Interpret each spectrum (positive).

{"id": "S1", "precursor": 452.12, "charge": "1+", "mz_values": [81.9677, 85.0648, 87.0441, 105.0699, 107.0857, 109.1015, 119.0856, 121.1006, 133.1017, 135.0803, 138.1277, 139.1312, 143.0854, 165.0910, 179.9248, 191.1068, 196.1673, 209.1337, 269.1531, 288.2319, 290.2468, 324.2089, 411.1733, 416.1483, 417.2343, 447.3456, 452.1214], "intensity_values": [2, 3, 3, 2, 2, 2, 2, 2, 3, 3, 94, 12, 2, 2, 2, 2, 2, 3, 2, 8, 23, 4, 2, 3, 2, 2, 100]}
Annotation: Low-mass fragments fit 138.1277 C9H16N+. No confident formula. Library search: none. Elutes at 8.4 min.

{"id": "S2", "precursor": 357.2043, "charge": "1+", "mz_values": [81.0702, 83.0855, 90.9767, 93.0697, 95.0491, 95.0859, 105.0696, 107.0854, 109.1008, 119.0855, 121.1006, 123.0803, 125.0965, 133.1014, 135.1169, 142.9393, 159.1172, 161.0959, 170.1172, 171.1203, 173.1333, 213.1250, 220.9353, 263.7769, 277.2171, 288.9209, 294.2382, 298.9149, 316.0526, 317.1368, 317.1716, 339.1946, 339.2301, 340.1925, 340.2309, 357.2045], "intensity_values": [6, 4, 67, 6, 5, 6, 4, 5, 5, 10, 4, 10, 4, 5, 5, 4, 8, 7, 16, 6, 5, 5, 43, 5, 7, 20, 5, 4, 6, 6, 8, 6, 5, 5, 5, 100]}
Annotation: Low-mass fragments fit 173.1333 C13H17+, 159.1172 C12H15+, 135.1169 C10H15+, 133.1014 C10H13+, 125.0965 C8H13O+, 121.1006 C9H13+, 119.0855 C9H11+, 109.1008 C8H13+, 107.0854 C8H11+, 105.0696 C8H9+, 95.0859 C7H11+, 93.0697 C7H9+, 83.0855 C6H11+, 81.0702 C6H9+. No confident formula. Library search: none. Elutes at 8.5 min.

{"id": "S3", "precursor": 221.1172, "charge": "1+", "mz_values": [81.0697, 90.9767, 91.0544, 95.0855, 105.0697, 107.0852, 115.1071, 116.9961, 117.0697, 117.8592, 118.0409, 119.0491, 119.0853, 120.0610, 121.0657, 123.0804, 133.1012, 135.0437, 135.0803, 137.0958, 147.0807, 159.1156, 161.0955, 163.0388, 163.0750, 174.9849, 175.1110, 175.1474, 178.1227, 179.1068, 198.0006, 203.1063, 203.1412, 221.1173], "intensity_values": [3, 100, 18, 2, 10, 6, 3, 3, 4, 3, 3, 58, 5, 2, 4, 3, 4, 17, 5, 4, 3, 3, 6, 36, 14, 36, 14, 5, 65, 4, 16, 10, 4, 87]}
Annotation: Low-mass fragments fit 107.0852 C8H11+, 105.0697 C8H9+, 91.0544 C7H7+. No confident formula. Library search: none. Elutes at 8.5 min.

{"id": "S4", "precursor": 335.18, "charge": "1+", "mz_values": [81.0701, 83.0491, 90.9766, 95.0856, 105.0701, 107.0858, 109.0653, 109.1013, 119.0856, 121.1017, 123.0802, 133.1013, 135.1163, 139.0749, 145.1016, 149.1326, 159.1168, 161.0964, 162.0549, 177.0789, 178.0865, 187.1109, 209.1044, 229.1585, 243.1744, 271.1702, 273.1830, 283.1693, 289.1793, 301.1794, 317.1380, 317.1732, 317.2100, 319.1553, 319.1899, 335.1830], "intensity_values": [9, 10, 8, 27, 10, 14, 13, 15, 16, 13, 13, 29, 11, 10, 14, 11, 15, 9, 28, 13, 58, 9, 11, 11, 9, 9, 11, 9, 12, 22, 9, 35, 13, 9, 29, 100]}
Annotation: Low-mass fragments fit 159.1168 C12H15+, 149.1326 C11H17+, 145.1016 C11H13+, 135.1163 C10H15+, 133.1013 C10H13+, 121.1017 C9H13+, 119.0856 C9H11+, 109.1013 C8H13+, 109.0653 C7H9O+, 107.0858 C8H11+, 105.0701 C8H9+, 95.0856 C7H11+, 83.0491 C5H7O+, 81.0701 C6H9+. No confident formula. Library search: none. Elutes at 8.6 min.

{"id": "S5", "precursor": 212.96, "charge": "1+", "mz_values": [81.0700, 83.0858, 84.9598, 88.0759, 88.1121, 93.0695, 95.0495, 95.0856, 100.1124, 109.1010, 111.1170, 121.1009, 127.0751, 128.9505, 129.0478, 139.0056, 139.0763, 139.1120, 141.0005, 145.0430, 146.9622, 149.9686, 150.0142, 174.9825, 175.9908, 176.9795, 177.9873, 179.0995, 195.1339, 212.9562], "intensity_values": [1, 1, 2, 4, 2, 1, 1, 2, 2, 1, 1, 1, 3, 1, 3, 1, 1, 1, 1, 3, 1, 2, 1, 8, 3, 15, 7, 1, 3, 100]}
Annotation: No confident formula. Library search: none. Elutes at 8.7 min.

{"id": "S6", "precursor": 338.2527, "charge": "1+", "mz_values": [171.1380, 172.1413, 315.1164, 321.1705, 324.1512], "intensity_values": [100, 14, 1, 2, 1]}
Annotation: No confident formula. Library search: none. Elutes at 8.7 min.

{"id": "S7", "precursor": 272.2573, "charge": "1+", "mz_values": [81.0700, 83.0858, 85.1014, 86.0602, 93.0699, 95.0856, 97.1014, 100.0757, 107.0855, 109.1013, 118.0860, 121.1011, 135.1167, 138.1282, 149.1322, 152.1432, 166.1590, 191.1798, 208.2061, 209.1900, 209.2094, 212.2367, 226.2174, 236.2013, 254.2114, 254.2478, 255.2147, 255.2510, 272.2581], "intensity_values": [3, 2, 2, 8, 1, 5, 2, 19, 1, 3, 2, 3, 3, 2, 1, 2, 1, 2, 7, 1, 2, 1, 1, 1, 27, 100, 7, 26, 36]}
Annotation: Low-mass fragments fit 100.0757 C5H10NO+, 86.0602 C4H8NO+. No confident formula. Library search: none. Elutes at 8.9 min.

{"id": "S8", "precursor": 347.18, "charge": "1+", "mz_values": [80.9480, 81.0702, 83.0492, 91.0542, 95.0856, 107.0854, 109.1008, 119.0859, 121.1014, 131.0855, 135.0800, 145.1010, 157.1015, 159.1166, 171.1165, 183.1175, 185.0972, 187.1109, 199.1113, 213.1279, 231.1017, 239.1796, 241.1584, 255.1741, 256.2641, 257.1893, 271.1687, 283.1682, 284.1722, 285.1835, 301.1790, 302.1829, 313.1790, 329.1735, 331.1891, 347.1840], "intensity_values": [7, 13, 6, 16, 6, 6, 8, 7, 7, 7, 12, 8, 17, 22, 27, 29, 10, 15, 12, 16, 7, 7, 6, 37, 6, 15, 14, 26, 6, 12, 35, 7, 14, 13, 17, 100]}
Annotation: Low-mass fragments fit 171.1165 C13H15+, 159.1166 C12H15+, 157.1015 C12H13+, 145.1010 C11H13+, 131.0855 C10H11+, 121.1014 C9H13+, 119.0859 C9H11+, 109.1008 C8H13+, 107.0854 C8H11+, 95.0856 C7H11+, 91.0542 C7H7+, 83.0492 C5H7O+, 81.0702 C6H9+. No confident formula. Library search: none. Elutes at 9.1 min.

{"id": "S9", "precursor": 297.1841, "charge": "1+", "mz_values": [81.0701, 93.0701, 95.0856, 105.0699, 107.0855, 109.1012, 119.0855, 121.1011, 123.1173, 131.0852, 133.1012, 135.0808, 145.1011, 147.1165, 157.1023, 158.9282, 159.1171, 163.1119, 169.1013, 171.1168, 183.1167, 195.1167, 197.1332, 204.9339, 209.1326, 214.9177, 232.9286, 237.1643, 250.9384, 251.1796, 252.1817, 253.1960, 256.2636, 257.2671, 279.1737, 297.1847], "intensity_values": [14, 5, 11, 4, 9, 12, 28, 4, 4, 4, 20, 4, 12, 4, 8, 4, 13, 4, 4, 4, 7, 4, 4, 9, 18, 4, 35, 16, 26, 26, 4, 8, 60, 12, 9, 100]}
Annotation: Low-mass fragments fit 171.1168 C13H15+, 169.1013 C13H13+, 163.1119 C11H15O+, 159.1171 C12H15+, 147.1165 C11H15+, 145.1011 C11H13+, 135.0808 C9H11O+, 133.1012 C10H13+, 131.0852 C10H11+, 123.1173 C9H15+, 121.1011 C9H13+, 119.0855 C9H11+, 109.1012 C8H13+, 107.0855 C8H11+, 105.0699 C8H9+, 95.0856 C7H11+, 93.0701 C7H9+, 81.0701 C6H9+. No confident formula. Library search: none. Elutes at 9.1 min.

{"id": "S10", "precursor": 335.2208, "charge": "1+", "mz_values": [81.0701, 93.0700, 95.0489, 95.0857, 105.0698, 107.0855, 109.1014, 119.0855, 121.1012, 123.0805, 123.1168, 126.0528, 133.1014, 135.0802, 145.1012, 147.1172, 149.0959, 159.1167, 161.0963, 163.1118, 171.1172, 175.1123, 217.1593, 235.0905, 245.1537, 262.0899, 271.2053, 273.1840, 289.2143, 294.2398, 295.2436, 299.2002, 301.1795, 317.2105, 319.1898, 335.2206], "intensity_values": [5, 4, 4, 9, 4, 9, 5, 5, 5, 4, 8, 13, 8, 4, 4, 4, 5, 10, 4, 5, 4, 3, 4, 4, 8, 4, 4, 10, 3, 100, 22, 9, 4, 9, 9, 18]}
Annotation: Low-mass fragments fit 159.1167 C12H15+, 133.1014 C10H13+, 123.1168 C9H15+, 107.0855 C8H11+, 95.0857 C7H11+. No confident formula. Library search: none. Elutes at 9.2 min.

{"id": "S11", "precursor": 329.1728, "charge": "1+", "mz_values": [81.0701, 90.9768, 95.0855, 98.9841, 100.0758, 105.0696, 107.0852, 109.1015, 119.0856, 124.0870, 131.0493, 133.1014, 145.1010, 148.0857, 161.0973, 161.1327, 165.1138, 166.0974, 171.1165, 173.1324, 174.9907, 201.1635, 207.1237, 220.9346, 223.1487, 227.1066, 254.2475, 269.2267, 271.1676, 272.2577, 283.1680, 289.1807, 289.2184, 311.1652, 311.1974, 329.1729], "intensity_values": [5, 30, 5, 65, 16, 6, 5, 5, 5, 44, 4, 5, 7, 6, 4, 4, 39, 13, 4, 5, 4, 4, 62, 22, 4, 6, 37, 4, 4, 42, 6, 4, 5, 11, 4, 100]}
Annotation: Low-mass fragments fit 173.1324 C13H17+, 171.1165 C13H15+, 166.0974 C8H12N3O+, 161.1327 C12H17+, 145.1010 C11H13+, 133.1014 C10H13+, 124.0870 C6H10N3+, 119.0856 C9H11+, 109.1015 C8H13+, 107.0852 C8H11+, 105.0696 C8H9+, 100.0758 C5H10NO+, 95.0855 C7H11+, 81.0701 C6H9+. No confident formula. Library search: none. Elutes at 9.2 min.

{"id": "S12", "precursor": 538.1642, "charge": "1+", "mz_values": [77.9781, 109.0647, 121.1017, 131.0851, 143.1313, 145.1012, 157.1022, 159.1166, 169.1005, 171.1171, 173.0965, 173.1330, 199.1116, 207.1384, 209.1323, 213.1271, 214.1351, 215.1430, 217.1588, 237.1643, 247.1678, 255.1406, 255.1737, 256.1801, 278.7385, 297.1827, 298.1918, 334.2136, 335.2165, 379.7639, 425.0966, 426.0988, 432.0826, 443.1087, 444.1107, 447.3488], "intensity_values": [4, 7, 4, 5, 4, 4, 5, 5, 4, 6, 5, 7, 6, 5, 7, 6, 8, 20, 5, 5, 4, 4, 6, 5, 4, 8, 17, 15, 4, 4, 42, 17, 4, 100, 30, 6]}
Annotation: Low-mass fragments fit 173.1330 C13H17+, 171.1171 C13H15+, 131.0851 C10H11+. No confident formula. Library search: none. Elutes at 9.2 min.

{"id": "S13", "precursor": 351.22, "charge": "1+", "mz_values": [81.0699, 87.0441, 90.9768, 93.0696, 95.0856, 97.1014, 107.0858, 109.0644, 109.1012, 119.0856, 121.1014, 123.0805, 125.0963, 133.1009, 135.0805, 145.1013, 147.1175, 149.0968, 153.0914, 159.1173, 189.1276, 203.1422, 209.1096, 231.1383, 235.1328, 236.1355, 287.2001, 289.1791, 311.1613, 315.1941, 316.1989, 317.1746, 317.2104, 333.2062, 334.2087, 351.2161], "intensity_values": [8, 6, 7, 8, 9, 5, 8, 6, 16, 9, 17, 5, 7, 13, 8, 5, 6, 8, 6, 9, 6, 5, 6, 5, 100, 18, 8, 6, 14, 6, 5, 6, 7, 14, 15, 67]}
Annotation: Low-mass fragments fit 159.1173 C12H15+, 149.0968 C10H13O+, 147.1175 C11H15+, 145.1013 C11H13+, 135.0805 C9H11O+, 133.1009 C10H13+, 125.0963 C8H13O+, 123.0805 C8H11O+, 121.1014 C9H13+, 119.0856 C9H11+, 109.1012 C8H13+, 107.0858 C8H11+, 97.1014 C7H13+, 95.0856 C7H11+, 93.0696 C7H9+, 87.0441 C4H7O2+, 81.0699 C6H9+. No confident formula. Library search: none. Elutes at 9.3 min.

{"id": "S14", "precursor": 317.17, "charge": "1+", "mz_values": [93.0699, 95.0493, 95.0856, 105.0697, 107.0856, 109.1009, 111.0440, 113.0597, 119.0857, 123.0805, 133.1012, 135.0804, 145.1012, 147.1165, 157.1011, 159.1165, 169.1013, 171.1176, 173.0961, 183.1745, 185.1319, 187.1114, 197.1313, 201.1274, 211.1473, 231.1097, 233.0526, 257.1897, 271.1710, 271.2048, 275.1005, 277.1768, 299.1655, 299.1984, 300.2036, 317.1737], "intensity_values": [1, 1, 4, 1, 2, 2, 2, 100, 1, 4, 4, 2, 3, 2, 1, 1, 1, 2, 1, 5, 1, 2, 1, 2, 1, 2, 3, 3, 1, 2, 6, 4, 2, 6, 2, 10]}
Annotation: Low-mass fragments fit 113.0597 C6H9O2+. No confident formula. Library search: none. Elutes at 9.3 min.

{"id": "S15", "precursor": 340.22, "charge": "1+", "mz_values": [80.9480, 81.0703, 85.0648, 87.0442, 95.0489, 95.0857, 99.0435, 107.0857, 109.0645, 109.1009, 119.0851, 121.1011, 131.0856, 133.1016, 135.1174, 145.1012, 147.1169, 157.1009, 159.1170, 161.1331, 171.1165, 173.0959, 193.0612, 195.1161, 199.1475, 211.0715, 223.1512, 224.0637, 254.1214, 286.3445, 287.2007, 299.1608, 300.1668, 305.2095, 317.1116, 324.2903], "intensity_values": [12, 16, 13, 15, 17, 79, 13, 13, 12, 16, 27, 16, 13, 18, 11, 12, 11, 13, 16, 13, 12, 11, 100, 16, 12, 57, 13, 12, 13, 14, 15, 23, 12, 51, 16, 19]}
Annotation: Low-mass fragments fit 135.1174 C10H15+, 133.1016 C10H13+, 131.0856 C10H11+, 121.1011 C9H13+, 119.0851 C9H11+, 109.1009 C8H13+, 107.0857 C8H11+, 95.0857 C7H11+, 87.0442 C4H7O2+, 85.0648 C5H9O+, 81.0703 C6H9+. No confident formula. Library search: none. Elutes at 9.4 min.

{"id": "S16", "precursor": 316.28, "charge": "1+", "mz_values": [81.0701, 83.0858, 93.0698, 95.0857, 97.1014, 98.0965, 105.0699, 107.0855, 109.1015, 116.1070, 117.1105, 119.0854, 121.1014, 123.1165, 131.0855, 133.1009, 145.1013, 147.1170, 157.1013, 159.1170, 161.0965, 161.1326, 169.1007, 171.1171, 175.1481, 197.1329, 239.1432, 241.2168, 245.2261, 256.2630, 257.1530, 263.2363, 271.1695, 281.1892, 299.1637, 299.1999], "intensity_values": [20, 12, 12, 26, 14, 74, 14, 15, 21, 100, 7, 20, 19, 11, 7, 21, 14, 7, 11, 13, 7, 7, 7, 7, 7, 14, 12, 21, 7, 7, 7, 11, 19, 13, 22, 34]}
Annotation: Low-mass fragments fit 116.1070 C6H14NO+, 109.1015 C8H13+, 107.0855 C8H11+, 105.0699 C8H9+, 98.0965 C6H12N+, 97.1014 C7H13+, 95.0857 C7H11+, 93.0698 C7H9+, 83.0858 C6H11+, 81.0701 C6H9+. No confident formula. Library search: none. Elutes at 9.5 min.

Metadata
Source given for the study: environmental samples
Mass spectrometer: Q Exactive
Preparation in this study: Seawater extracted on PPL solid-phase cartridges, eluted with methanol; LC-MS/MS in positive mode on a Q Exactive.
Extract: PPL solid-phase extraction
Material: seawater dissolved organic matter
Method: positive mode
Title: Marine DOM Hawaii K-Bay Survey
Keywords: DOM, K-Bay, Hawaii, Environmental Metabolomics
